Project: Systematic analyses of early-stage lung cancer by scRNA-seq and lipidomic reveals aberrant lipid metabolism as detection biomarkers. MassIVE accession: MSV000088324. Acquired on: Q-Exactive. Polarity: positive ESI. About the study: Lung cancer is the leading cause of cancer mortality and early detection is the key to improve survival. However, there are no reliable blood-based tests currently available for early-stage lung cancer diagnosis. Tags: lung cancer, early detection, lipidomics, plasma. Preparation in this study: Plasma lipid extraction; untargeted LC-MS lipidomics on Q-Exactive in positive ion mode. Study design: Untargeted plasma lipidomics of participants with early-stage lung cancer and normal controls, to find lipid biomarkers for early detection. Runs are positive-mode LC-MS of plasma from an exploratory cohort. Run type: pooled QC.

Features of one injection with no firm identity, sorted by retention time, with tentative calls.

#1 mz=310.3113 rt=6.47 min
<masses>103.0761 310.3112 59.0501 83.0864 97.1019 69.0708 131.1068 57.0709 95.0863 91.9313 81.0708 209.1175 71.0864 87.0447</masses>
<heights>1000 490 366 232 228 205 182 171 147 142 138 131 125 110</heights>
<label>"" "precursor" "C3H7O+" "C6H11+" "C7H13+" "C5H9+" "" "C4H9+" "C7H11+" "" "C6H9+" "" "C5H11+" ""</label>
Best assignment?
The ion is C20H40NO+.

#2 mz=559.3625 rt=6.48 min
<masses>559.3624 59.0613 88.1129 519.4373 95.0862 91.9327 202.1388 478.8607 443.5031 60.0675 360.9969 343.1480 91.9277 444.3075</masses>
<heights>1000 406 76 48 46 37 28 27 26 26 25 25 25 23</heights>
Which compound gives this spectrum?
Low-mass fragments fit 95.0862 C7H11+, 88.1129 C5H14N+, 59.0613 C2H7N2+. Formula: undetermined. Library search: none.

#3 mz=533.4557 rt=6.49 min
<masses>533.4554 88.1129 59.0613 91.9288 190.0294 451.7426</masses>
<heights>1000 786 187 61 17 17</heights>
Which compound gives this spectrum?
The ion is C32H62NaO4+. Another ion of the same compound would help confirm this.

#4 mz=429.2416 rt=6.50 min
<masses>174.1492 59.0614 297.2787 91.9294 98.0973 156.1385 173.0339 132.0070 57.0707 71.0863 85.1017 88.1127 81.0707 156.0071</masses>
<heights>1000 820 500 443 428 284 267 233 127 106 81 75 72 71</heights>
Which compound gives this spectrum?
Low-mass fragments fit 98.0973 C6H12N+, 88.1127 C5H14N+, 85.1017 C6H13+, 81.0707 C6H9+, 71.0863 C5H11+, 59.0614 C2H7N2+, 57.0707 C4H9+. Tentative formulas, best first: C21H37N2O5S+ 0.13. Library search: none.

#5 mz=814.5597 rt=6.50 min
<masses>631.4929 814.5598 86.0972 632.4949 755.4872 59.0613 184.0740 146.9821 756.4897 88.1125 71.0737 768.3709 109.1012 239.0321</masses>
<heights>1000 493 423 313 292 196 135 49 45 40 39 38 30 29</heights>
<label>"" "precursor" "C5H12N+" "" "C39H73NaO10P+ (loss of C3H9N)" "" "" "C2H5NaO4P+" "" "C5H14N+" "" "" "" ""</label>
Annotation?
Likely the lipid PC 34:1;O2 (C42H82NO10P, [M+Na]+).

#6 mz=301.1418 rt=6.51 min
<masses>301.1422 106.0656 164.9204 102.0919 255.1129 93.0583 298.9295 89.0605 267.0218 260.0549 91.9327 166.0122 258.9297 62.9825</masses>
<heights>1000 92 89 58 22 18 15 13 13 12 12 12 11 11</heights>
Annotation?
Low-mass fragments fit 106.0656 C7H8N+, 89.0605 C4H9O2+. Formula: undetermined. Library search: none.

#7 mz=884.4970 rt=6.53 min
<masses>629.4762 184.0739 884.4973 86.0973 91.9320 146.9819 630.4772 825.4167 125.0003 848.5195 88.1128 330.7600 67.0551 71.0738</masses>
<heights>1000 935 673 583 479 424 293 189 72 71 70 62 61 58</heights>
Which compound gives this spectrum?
Low-mass fragments fit 88.1128 C5H14N+, 86.0973 C5H12N+, 67.0551 C5H7+. Formula: undetermined. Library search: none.

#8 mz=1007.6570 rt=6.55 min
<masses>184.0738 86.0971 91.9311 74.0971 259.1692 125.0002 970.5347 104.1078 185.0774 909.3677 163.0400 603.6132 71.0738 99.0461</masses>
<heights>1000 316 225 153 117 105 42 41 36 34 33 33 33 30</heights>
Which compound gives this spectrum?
Low-mass fragments fit 86.0971 C5H12N+, 74.0971 C4H12N+. Formula: undetermined. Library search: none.
